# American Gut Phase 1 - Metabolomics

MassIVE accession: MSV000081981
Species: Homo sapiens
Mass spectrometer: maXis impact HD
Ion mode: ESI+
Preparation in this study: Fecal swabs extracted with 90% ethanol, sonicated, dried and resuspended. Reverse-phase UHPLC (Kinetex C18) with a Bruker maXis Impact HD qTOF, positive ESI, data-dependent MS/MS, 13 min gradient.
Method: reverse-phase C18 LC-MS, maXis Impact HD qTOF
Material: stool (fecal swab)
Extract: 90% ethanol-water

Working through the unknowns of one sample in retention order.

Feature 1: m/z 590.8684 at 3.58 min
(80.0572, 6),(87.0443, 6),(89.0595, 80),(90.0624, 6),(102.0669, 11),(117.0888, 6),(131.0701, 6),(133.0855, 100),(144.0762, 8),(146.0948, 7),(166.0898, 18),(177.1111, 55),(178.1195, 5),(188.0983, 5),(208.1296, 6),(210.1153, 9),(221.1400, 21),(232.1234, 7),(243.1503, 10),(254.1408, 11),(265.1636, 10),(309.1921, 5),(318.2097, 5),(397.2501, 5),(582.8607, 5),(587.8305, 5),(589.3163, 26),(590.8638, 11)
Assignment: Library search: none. Formula: undetermined. Low-mass fragments fit 144.0762 C5H10N3O2+, 89.0595 C4H9O2+, 87.0443 C4H7O2+. Often a marker: 89.0595 (polyethylene glycol unit); isomers are possible.

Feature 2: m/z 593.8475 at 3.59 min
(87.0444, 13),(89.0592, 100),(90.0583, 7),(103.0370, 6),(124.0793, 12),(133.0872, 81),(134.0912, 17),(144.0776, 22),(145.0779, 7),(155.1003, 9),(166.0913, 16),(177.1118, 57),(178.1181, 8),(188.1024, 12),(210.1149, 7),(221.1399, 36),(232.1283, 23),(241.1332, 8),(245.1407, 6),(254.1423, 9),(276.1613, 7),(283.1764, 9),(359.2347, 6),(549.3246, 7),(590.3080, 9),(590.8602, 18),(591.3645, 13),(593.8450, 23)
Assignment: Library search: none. Formula: undetermined. Low-mass fragments fit 89.0592 C4H9O2+, 87.0444 C4H7O2+. Often a marker: 89.0592 (polyethylene glycol unit); isomers are possible.

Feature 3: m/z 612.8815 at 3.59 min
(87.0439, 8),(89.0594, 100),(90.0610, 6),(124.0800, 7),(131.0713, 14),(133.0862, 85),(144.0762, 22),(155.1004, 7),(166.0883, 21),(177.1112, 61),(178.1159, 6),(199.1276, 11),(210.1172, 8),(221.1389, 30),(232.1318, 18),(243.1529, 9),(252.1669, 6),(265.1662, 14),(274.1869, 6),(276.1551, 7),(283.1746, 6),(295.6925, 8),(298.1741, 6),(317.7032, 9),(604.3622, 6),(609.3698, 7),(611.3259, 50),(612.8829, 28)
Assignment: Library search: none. Formula: undetermined. Low-mass fragments fit 144.0762 C5H10N3O2+, 89.0594 C4H9O2+, 87.0439 C4H7O2+. Often a marker: 89.0594 (polyethylene glycol unit); isomers are possible.

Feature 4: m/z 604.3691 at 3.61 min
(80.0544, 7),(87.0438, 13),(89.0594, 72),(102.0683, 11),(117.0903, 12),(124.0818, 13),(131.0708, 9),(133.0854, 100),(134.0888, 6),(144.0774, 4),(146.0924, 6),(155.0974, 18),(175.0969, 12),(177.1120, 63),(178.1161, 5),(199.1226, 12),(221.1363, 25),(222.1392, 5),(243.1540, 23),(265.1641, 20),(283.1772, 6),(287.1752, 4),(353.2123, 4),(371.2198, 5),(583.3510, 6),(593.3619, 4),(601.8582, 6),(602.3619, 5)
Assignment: Tentative composition C30H54NO11+. A better scan would help confirm this. Estimated probability 0.83.
Annotated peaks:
  87.0438 = C4H7O2+
  89.0594 = C4H9O2+
  117.0903 = C6H13O2+
  131.0708 = C6H11O3+
  175.0969 = C8H15O4+
  177.1120 = C8H17O4+
  265.1641 = C12H25O6+

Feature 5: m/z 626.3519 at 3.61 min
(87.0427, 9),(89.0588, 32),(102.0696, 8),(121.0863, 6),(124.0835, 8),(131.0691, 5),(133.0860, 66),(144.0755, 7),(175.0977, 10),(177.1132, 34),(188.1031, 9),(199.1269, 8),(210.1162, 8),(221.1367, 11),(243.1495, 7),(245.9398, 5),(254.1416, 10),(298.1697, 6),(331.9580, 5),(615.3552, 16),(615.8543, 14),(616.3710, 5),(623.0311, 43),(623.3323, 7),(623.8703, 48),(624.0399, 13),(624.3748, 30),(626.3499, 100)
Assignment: Tentative composition C30H53NNaO11+. Another ion of the same compound would help confirm this.

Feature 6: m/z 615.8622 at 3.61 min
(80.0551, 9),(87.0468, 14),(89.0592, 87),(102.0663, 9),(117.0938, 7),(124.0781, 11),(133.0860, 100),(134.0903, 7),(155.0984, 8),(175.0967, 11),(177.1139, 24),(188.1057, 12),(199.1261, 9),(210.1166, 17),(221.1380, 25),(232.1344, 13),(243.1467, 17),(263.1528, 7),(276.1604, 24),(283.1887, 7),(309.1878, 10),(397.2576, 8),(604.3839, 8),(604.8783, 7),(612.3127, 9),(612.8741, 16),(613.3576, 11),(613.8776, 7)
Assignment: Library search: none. Formula: undetermined. Low-mass fragments fit 89.0592 C4H9O2+. Often a marker: 89.0592 (polyethylene glycol unit); isomers are possible.

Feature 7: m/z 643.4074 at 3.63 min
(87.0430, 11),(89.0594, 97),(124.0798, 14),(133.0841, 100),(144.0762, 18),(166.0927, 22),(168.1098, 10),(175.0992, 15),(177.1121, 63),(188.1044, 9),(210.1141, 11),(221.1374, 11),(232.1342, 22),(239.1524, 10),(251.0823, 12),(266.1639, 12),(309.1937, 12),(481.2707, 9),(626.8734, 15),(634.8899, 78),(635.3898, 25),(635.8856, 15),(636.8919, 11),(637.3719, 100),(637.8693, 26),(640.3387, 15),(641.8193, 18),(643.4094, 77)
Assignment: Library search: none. Formula: undetermined. Low-mass fragments fit 144.0762 C5H10N3O2+, 89.0594 C4H9O2+, 87.0430 C4H7O2+. Often a marker: 89.0594 (polyethylene glycol unit); isomers are possible.

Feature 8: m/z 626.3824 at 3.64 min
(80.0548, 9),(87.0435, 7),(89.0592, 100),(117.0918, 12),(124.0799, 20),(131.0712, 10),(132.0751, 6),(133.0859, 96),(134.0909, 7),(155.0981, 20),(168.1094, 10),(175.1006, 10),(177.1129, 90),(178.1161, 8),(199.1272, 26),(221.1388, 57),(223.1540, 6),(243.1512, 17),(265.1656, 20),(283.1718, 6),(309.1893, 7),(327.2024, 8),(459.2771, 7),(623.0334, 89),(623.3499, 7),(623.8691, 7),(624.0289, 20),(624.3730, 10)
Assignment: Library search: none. Formula: undetermined. Low-mass fragments fit 117.0918 C6H13O2+, 89.0592 C4H9O2+, 87.0435 C4H7O2+. Often a marker: 89.0592 (polyethylene glycol unit); isomers are possible.

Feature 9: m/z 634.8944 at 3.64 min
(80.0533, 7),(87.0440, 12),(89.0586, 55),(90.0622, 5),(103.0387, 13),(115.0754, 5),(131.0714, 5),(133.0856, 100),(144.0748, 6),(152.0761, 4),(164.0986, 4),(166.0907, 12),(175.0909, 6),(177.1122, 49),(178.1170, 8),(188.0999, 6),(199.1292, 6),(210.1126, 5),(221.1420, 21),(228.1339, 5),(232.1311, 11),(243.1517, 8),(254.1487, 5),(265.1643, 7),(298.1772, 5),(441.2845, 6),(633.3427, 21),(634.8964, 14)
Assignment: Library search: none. Formula: undetermined. Low-mass fragments fit 103.0387 C4H7O3+, 89.0586 C4H9O2+, 87.0440 C4H7O2+. Often a marker: 89.0586 (polyethylene glycol unit); isomers are possible.

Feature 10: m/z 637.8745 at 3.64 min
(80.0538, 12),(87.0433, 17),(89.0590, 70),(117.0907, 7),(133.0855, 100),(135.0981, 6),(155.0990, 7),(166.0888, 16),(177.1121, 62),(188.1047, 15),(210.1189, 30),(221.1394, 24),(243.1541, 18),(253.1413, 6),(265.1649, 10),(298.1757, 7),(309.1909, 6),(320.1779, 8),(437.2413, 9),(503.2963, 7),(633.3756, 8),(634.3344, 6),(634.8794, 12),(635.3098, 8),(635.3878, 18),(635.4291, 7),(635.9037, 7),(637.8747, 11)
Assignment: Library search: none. Formula: undetermined. Low-mass fragments fit 89.0590 C4H9O2+, 87.0433 C4H7O2+. Often a marker: 89.0590 (polyethylene glycol unit); isomers are possible.

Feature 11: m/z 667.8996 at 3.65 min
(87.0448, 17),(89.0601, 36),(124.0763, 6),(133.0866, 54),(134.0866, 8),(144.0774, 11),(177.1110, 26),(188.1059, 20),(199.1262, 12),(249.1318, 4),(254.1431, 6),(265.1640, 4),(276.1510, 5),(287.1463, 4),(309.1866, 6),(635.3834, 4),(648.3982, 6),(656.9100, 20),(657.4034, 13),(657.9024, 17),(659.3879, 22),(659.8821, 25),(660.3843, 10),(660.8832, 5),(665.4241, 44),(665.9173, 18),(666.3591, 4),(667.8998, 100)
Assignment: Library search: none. Formula: undetermined. Low-mass fragments fit 124.0763 C7H10NO+, 89.0601 C4H9O2+, 87.0448 C4H7O2+. Often a marker: 89.0601 (polyethylene glycol unit); isomers are possible.

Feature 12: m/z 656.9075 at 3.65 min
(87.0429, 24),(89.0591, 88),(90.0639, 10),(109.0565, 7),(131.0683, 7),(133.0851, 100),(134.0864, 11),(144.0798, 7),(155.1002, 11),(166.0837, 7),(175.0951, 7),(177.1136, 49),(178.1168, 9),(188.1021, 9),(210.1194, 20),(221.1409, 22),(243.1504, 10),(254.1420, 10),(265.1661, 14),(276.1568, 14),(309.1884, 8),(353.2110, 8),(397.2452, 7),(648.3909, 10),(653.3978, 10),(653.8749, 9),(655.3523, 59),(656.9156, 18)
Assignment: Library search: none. Formula: undetermined. Low-mass fragments fit 144.0798 C10H10N+, 89.0591 C4H9O2+. Often a marker: 89.0591 (polyethylene glycol unit); isomers are possible.

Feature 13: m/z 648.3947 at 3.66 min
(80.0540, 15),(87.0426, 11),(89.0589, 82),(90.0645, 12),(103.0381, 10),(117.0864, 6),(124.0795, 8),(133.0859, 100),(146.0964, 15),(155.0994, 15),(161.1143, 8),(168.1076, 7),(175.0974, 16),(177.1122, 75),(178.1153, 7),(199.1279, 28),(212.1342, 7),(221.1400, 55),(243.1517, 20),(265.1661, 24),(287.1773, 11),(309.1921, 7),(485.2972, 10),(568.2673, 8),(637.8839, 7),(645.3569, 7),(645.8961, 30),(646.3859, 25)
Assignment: Tentative composition C32H58NO12+. A better scan would help confirm this. Estimated probability 0.80.
Annotated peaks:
  89.0589 = C4H9O2+
  103.0381 = C4H7O3+
  146.0964 = C10H12N+
  177.1122 = C8H17O4+
  221.1400 = C13H19NO2+•
  265.1661 = C15H23NO3+•
  287.1773 = C22H23+

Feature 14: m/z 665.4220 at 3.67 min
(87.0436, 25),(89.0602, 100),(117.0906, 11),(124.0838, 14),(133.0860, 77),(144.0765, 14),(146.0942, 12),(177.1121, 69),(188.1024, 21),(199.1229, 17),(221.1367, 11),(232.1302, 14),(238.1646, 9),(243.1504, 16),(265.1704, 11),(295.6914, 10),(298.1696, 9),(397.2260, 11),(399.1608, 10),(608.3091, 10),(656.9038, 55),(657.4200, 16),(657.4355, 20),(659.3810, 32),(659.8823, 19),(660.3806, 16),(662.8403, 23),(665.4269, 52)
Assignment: Tentative composition C32H66KO11+. A better scan would help confirm this. Estimated probability 0.71.
Possible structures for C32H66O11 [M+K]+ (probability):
  0.24 CCCCCCCCCCCCOCCOCCOCCOCCOCCOCCOCCOCCOCCOCCO
  0.76 something else
Annotated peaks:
  87.0436 = C4H7O2+
  89.0602 = C4H9O2+
  117.0906 = C6H13O2+
  177.1121 = C8H17O4+
  221.1367 = C10H21O5+
  243.1504 = C15H24K+
  665.4269 = C32H66KO11+ (precursor)

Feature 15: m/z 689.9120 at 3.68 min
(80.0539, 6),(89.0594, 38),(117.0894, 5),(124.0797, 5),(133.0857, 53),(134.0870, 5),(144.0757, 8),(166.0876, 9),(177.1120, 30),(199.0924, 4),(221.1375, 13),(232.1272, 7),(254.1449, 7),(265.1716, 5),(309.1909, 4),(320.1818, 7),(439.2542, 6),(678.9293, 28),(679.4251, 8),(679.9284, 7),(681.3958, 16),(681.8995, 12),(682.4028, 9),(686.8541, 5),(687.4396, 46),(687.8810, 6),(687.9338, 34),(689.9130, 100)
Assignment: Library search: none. Formula: undetermined. Low-mass fragments fit 144.0757 C5H10N3O2+, 89.0594 C4H9O2+. Often a marker: 89.0594 (polyethylene glycol unit); isomers are possible.

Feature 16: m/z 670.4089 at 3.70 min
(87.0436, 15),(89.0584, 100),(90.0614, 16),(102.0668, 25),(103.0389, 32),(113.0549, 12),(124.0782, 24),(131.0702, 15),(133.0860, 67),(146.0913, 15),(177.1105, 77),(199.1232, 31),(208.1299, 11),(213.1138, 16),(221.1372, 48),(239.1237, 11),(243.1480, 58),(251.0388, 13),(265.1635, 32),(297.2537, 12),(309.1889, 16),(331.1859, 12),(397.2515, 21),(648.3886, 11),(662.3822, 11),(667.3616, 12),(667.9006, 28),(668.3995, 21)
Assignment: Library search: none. Formula: undetermined. Low-mass fragments fit 146.0913 C5H12N3O2+, 131.0702 C6H11O3+, 103.0389 C4H7O3+, 87.0436 C4H7O2+.

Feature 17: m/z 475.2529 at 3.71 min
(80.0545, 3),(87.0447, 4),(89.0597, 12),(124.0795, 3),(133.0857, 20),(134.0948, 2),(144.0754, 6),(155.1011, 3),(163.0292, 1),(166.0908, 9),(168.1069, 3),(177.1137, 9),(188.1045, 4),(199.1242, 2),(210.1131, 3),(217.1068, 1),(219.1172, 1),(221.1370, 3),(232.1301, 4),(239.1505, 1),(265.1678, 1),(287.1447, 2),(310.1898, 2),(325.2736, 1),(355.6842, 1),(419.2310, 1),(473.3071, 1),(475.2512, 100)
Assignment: Tentative composition C21H40NaO10+. Another ion of the same compound would help confirm this. Estimated probability 0.52.
Annotated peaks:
  87.0447 = C4H7O2+
  89.0597 = C4H9O2+
  217.1068 = C10H17O5+
  219.1172 = C17H15+
  221.1370 = C10H21O5+
  287.1447 = C12H24NaO6+
  475.2512 = C21H40NaO10+ (precursor)

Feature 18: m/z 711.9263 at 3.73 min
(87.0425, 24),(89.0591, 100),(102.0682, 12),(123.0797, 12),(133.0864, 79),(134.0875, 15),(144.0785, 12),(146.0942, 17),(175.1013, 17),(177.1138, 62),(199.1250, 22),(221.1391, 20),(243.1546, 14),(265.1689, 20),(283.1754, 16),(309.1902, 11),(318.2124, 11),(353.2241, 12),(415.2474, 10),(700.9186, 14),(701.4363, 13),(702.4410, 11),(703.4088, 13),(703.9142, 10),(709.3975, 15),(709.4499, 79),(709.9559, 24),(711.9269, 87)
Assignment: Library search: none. Formula: undetermined. Low-mass fragments fit 89.0591 C4H9O2+. Often a marker: 89.0591 (polyethylene glycol unit); isomers are possible.

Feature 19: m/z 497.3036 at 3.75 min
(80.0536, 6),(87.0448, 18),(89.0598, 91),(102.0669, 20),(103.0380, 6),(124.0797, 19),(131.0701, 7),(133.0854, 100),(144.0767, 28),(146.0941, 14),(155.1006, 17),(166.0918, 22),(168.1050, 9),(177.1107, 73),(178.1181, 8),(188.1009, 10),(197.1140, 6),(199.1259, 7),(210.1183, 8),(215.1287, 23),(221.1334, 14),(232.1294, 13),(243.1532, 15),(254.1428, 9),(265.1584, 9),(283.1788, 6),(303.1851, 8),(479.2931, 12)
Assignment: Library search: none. Formula: undetermined. Precursor loses H2O to 479.2931. Low-mass fragments fit 103.0380 C4H7O3+, 89.0598 C4H9O2+, 87.0448 C4H7O2+. Often a marker: 89.0598 (polyethylene glycol unit); isomers are possible.
